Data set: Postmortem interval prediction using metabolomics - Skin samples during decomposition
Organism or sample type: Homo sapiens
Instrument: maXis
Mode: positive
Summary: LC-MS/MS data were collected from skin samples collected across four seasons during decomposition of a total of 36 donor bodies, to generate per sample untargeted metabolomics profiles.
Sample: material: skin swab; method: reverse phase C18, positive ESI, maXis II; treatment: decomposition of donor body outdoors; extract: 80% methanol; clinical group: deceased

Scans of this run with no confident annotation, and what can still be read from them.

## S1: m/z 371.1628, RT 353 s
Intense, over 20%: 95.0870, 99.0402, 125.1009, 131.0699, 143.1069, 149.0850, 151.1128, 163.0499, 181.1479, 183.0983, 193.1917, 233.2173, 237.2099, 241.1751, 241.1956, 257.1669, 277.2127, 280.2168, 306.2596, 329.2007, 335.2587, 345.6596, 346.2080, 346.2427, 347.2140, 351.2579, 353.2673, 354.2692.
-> Fragments with one fitting formula: 95.0870 C7H11+. No formula scored well. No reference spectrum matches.

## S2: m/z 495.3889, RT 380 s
Moderate, 5 to 20%: 83.0855 [C6H11+], 89.0626, 95.0849 [C7H11+], 127.1527, 131.0691 [C6H11O3+], 134.0969, 169.1977, 189.0460, 195.1238 [C8H19O5+], 213.2194 [C14H29O+], 221.0773, 221.1367 [C10H21O5+], 239.1381, 239.1546, 257.2040, 257.2509, 283.1757 [C12H27O7+], 293.1998, 301.2708 [C18H37O3+], 319.2104, 328.2045, 391.2099, 493.2765, 493.3173. Intense, over 20%: 133.0854 [C6H13O3+], 177.1122 [C8H17O4+], 327.2044 [C14H31O8+], 495.3863 [C26H55O8+ precursor].
-> C26H55O8+; most likely C26H54O8 as [M+H]+. No structure assigned. Class: Organooxygen compounds.
Chance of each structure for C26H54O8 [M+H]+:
  Dodecylheptaglycol, CCCCCCCCCCCCOCCOCCOCCOCCOCCOCCOCCO, p=0.38
  CCCCCCCCCCCCC(O)COCCOCCOCCOCCOCCOCCO, p=0.05
  CCCCCCOCCOCCOCCOCCOCCOCCOCCOCCCCCC, p=0.05
  CCCCCCCC(CCCC)OCCOCCOCCOCCOCCOCCOCCO, p=0.04
  CCCCCCCOCCOCCOCCOCCOCCOCCOCCOCCCCC, p=0.03
  none of these, p=0.45

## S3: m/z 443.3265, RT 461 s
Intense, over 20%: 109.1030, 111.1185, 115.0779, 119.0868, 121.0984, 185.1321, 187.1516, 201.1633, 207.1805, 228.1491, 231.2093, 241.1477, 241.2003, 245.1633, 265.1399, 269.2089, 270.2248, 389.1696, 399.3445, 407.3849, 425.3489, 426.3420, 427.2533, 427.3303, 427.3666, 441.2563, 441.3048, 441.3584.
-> Fragments with one fitting formula: 111.1185 C8H15+, 109.1030 C8H13+. No formula scored well. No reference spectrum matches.
